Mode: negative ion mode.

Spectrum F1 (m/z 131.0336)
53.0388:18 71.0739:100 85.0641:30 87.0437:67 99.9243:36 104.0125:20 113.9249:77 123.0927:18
Losses from the precursor: CO2 to 87.0437. The spectrum may be mixed. tR 36.1 min. Energy setting: 21.5.

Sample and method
Organism: Solanum lycopersicum
Instrument: Thermo Q Exactive Plus Orbitrap
Study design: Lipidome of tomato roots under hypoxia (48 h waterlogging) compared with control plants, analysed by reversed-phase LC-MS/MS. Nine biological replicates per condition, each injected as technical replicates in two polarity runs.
Treatment: control (no waterlogging)
Method: C30 reversed phase, negative mode
Material: roots
Extract: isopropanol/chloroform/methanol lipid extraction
Strain: Moneymaker
Title: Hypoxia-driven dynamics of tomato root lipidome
